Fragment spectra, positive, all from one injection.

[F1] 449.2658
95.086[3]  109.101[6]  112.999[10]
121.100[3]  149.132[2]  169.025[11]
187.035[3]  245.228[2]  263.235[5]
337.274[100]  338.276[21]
Tentatively CCCCCC=CCC=CCCCCCCCC(=O)OCC(O)COP(=O)(O)OC or a related isomer (C22H41O7P, [M+H]+). Estimated probability 0.60. Elutes at 6.1 min.
Peak assignments: 337.274 C21H37O3+ (CH5O4P lost) | 263.235 C18H31O+ (C4H11O6P lost) | 169.025 C4H10O5P+ | 112.999 CH6O4P+ | 109.101 C8H13+
Ranked candidates for C22H41O7P [M+H]+: CCCCCC=CCC=CCCCCCCCC(=O)OCC(O)COP(=O)(O)OC 0.60 | CCCCCC=CCC=CCCCCCCCC(=O)OC(CO)COP(=O)(O)OC (in silico) 0.04 | other 0.36

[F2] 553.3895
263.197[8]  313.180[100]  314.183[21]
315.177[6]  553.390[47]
Ion C30H58NaO5S+, likely [M+Na]+ of C30H58O5S; structure open. Estimated probability 0.71. Elutes at 9.3 min.
Peak assignments: 553.390 precursor | 313.180 C15H30NaO3S+ | 263.197 C15H28NaO2+
Ranked candidates for C30H58O5S [M+Na]+: Didodecyl 3,3'-sulphinylbispropionate, CCCCCCCCCCCCOC(=O)CC[S+]([O-])CCC(=O)OCCCCCCCCCCCC 0.37 | other 0.63

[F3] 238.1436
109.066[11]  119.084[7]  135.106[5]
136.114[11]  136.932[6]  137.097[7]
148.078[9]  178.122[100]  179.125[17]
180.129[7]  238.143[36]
Ion C13H20NO3+, likely [M+H]+ of C13H19NO3; structure open. A better scan would help confirm this. Estimated probability 0.83. Elutes at 4.3 min.
Peak assignments: 238.143 precursor | 178.122 C11H16NO+ (C2H4O2 lost) | 137.097 C9H13O+ (C4H7NO2 lost) | 109.066 C7H9O+ (C6H11NO2 lost)

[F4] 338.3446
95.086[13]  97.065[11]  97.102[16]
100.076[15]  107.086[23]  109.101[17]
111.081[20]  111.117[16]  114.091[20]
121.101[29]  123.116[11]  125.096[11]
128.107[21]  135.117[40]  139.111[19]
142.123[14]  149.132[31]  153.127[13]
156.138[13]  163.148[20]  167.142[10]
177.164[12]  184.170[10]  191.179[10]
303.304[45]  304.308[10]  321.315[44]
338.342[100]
Low-mass fragments fit 135.117 C10H15+, 123.116 C9H15+, 121.101 C9H13+, 111.117 C8H15+, 109.101 C8H13+, 107.086 C8H11+, 97.102 C7H13+, 97.065 C6H9O+, 95.086 C7H11+. No confident formula. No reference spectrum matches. Elutes at 8.6 min.

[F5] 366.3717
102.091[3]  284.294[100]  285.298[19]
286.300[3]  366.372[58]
Likely N-cyclohexyloctadecanamide, CCCCCCCCCCCCCCCCCC(=O)NC1CCCCC1 or a close isomer (C24H47NO, [M+H]+). Estimated probability 0.78. Elutes at 8.9 min.
Peak assignments: 366.372 precursor | 284.294 C18H38NO+ (C6H10 lost)
Ranked candidates for C24H47NO [M+H]+: N-cyclohexyloctadecanamide, CCCCCCCCCCCCCCCCCC(=O)NC1CCCCC1 0.78 | other 0.22

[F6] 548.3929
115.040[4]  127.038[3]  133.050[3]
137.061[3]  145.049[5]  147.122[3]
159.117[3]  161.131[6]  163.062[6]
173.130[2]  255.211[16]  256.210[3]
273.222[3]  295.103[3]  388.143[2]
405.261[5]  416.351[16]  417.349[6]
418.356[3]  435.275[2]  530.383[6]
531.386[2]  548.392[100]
Ion C32H54NO6+, likely [M+H]+ of C32H53NO6; structure open. Estimated probability 0.85. Elutes at 3.6 min.
Peak assignments: 548.392 precursor | 530.383 C32H52NO5+ (H2O lost) | 435.275 C25H39O6+ (C7H15N lost) | 417.349 C31H45+ (CH9NO6 lost) | 416.351 C27H46NO2+ (C5H8O4 lost) | 273.222 C19H29O+ | 255.211 C19H27+ | 163.062 C9H9NO2+• | 159.117 C12H15+ | 145.049 C6H9O4+ | 133.050 C5H9O4+ | 127.038 C6H7O3+ | 115.040 C5H7O3+
Ranked candidates for C32H53NO6 [M+H]+: CC1CCC2(NC1)OC1CC3C4CCC5CC(OC6OCC(O)C(O)C6O)CCC5(C)C4CCC3(C)C1C2C (in silico) 0.17 | other 0.83

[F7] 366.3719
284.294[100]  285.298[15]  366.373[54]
Tentatively N-cyclohexyloctadecanamide, CCCCCCCCCCCCCCCCCC(=O)NC1CCCCC1 or a related isomer (C24H47NO, [M+H]+). Estimated probability 0.66. Elutes at 9.0 min.
Peak assignments: 366.373 precursor | 284.294 C18H38NO+ (C6H10 lost)
Ranked candidates for C24H47NO [M+H]+: N-cyclohexyloctadecanamide, CCCCCCCCCCCCCCCCCC(=O)NC1CCCCC1 0.66 | other 0.34

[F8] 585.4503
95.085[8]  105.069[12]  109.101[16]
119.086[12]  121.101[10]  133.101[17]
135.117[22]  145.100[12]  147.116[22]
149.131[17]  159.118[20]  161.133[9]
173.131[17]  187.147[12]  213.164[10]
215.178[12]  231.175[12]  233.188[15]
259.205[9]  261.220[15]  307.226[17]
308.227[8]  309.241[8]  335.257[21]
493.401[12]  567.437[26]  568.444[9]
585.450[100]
Ion formula C37H61O5+; adduct and structure open. Estimated probability 1.00. Elutes at 8.5 min.
Peak assignments: 585.450 precursor | 335.257 C21H35O3+ | 309.241 C19H33O3+ | 307.226 C19H31O3+ | 261.220 C18H29O+ | 259.205 C18H27O+ | 231.175 C16H23O+ | 213.164 C16H21+ | 161.133 C12H17+ | 159.118 C12H15+ | 147.116 C11H15+ | 135.117 C10H15+ | 133.101 C10H13+ | 121.101 C9H13+ | 119.086 C9H11+ | 109.101 C8H13+ | 95.085 C7H11+

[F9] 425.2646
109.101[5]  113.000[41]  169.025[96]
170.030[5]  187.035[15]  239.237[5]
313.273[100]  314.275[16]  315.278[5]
Tentatively CCCCCCCCCCCCCCCC(=O)OCC(O)COP(=O)(O)OC or a related isomer (C20H41O7P, [M+H]+). Estimated probability 0.62. Elutes at 6.6 min.
Peak assignments: 313.273 C19H37O3+ (CH5O4P lost) | 239.237 C16H31O+ (C4H11O6P lost) | 169.025 C4H10O5P+ | 113.000 CH6O4P+ | 109.101 C8H13+
Ranked candidates for C20H41O7P [M+H]+: CCCCCCCCCCCCCCCC(=O)OCC(O)COP(=O)(O)OC 0.62 | CCCCCCCCCCCCCCCC(=O)OC(CO)COP(=O)(O)OC (in silico) 0.05 | other 0.33

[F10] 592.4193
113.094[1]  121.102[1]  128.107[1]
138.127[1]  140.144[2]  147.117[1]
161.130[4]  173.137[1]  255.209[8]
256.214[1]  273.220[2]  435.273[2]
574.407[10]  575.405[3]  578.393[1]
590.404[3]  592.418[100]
Ion C34H58NO7+, likely [M+H]+ of C34H57NO7; structure open. Elutes at 3.6 min.

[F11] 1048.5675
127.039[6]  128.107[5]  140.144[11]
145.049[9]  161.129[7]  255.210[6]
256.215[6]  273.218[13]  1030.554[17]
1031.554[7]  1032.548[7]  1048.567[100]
Ion C51H86NO21+, likely [M+H]+ of C51H85NO21; structure open. A better scan would help confirm this. Estimated probability 0.86. Elutes at 3.6 min.
Peak assignments: 1048.567 precursor | 1032.548 C51H84O21+• | 1030.554 C51H84NO20+ (H2O lost) | 255.210 C19H27+ | 145.049 C6H9O4+ | 140.144 C9H18N+ | 128.107 C7H14NO+ | 127.039 C6H7O3+
Ranked candidates for C51H85NO21 [M+H]+: CC1CCC2(OC3CC4C5CCC6CC(OC7OC(CO)C(OC8OC(CO)C(O)C(OC9OCC(O)C(O)C9O)C8OC8OC(CO)C(O)C(O)C8O)C(O)C7O)CCC6(C)C5CCC4(C)C3C2C)N(C)C1 (in silico) 0.10 | CC1CCC2(OC3CC4C5CCC6CC(OC7OC(CO)C(OC8OC(CO)C(O)C(O)C8OC8OCC(O)C(O)C8OC8OC(CO)C(O)C(O)C8O)C(O)C7O)CCC6(C)C5CCC4(C)C3C2C)N(C)C1 (in silico) 0.04 | other 0.86

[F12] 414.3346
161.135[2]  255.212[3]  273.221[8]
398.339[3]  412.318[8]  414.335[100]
Ion formula C27H44NO2+; adduct and structure open. A better scan would help confirm this. Elutes at 3.8 min.

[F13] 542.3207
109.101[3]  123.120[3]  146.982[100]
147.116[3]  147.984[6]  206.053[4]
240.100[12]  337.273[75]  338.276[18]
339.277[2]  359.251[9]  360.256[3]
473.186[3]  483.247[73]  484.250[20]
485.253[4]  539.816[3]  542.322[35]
Ion C26H50NNaO7P+, likely [M+Na]+ of C26H50NO7P; structure open. Estimated probability 0.99. Elutes at 5.5 min.
Peak assignments: 542.322 precursor | 483.247 C23H41NaO7P+ (C3H9N lost) | 146.982 C2H5NaO4P+

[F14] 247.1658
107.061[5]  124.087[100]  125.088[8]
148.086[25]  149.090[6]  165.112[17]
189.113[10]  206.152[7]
Ion formula probably C12H19N6+. Estimated probability 0.74. Elutes at 8.0 min.
Peak assignments: 189.113 C10H13N4+ (C2H6N2 lost) | 148.086 C8H10N3+ (C4H9N3 lost) | 124.087 C6H10N3+ (C6H9N3 lost) | 107.061 C6H7N2+ (C6H12N4 lost)

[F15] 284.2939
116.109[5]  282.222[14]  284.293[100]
Ion formula probably C18H38NO+. A better scan would help confirm this. Elutes at 7.9 min.

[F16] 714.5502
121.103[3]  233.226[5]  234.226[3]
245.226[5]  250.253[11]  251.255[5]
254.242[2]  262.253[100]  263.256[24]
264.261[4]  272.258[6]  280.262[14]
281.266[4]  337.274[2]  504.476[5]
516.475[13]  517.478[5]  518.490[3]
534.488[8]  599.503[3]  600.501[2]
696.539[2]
Tentatively the lipid HexCer 34:2;O3 (C40H75NO9, [M+H]+). Estimated probability 0.52. Elutes at 8.7 min.
Peak assignments: 534.488 C34H64NO3+ (C6H12O6 lost) | 504.476 C33H62NO2+ | 280.262 C18H34NO+ | 272.258 C16H34NO2+ | 262.253 C18H32N+ | 250.253 C17H32N+ | 245.226 C18H29+ | 233.226 C17H29+

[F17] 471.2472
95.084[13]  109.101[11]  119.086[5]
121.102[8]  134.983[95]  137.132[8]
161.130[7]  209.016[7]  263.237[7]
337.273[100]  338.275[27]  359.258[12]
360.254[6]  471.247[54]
Tentatively CCCCCC=CCC=CCCCCCCCC(=O)OCC(O)COP(=O)(O)OC or a related isomer (C22H41O7P, [M+Na]+). Class: Glycerophospholipids. Estimated probability 0.56. Elutes at 6.2 min.
Peak assignments: 471.247 precursor | 359.258 C21H36NaO3+ (CH5O4P lost) | 263.237 C18H31O+ | 137.132 C10H17+ | 134.983 CH5NaO4P+ | 121.102 C9H13+ | 119.086 C9H11+ | 109.101 C8H13+
Ranked candidates for C22H41O7P [M+Na]+: CCCCCC=CCC=CCCCCCCCC(=O)OCC(O)COP(=O)(O)OC 0.56 | CCCCCC=CCC=CCCCCCCCC(=O)OC(CO)COP(=O)(O)OC (in silico) 0.06 | other 0.38

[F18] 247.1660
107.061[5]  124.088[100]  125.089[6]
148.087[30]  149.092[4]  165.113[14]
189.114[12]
Ion formula probably C12H19N6+. Estimated probability 0.74. Elutes at 9.1 min.
Peak assignments: 189.114 C10H13N4+ (C2H6N2 lost) | 165.113 C8H13N4+ (C4H6N2 lost) | 148.087 C8H10N3+ (C4H9N3 lost) | 124.088 C6H10N3+ (C6H9N3 lost) | 107.061 C6H7N2+ (C6H12N4 lost)

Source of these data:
Sample origin: Solanum lycopersicum
Acquired on: maXis
Method: maXis QTOF, C18, positive mode
Material: petiole
Title: 3D Nightshade MaXis
